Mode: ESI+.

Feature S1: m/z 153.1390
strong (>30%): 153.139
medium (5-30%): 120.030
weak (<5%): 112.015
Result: Best ion formula, uncertain: C9H17N2+. A better scan would help confirm this. tR 9.8 min.

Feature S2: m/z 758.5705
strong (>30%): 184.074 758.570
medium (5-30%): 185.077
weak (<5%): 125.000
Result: Tentatively the lipid PC 34:2 (C42H80NO8P, [M+H]+). tR 9.8 min.
Fragment ions: 758.570 = C42H81NO8P+ (precursor) | 184.074 = C5H15NO4P+

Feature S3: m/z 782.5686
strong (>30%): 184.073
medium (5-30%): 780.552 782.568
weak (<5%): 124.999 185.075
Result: Best ion formula, uncertain: C44H81NO8P+. Likely class: Glycerophospholipids. tR 10.0 min.
Fragment ions: 782.568 = C44H81NO8P+ (precursor) | 184.073 = C5H15NO4P+

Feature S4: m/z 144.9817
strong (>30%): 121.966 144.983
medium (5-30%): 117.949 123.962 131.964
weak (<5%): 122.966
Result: Likely inorganic or metal-containing ion. tR 10.0 min.

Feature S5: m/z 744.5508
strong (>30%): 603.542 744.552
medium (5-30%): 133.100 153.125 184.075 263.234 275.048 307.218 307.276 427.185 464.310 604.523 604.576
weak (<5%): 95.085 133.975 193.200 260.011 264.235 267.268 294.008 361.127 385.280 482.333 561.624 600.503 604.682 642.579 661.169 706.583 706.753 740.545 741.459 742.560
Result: Best ion formula, uncertain: C41H79NO8P+. tR 10.1 min.
Fragment ions: 744.552 = C41H79NO8P+ (precursor) | 603.542 = C36H76O4P+ | 464.310 = C23H47NO6P+ | 184.075 = C12H10NO+ | 133.100 = C10H13+ | 95.085 = C7H11+

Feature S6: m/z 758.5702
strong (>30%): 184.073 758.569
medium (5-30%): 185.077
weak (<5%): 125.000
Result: Tentatively the lipid PC 34:2 (C42H80NO8P, [M+H]+). tR 10.2 min.
Fragment ions: 758.569 = C42H81NO8P+ (precursor) | 184.073 = C5H15NO4P+

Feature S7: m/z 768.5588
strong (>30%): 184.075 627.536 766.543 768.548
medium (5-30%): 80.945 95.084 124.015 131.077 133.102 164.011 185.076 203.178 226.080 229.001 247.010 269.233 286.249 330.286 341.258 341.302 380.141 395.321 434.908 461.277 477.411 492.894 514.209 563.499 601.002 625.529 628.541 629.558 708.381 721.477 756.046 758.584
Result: Best ion formula, uncertain: C43H79NO8P+. Likely class: Glycerophospholipids. A better scan would help confirm this. tR 10.3 min.
Fragment ions: 627.536 = C41H71O4+ | 625.529 = C38H74O4P+ | 563.499 = C36H67O4+ | 341.302 = C21H41O3+ | 203.178 = C15H23+ | 184.075 = C12H10NO+ | 133.102 = C10H13+ | 124.015 = C2H7NO3P+ | 95.084 = C7H11+

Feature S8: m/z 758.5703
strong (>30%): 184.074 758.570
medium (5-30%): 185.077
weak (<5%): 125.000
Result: Tentatively the lipid PC 34:2 (C42H80NO8P, [M+H]+). tR 10.4 min.
Fragment ions: 758.570 = C42H81NO8P+ (precursor) | 184.074 = C5H15NO4P+

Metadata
Source: Mus musculus
MS platform: Bruker impact HD (Q-TOF)
Time: embryonic day 15.5
Study: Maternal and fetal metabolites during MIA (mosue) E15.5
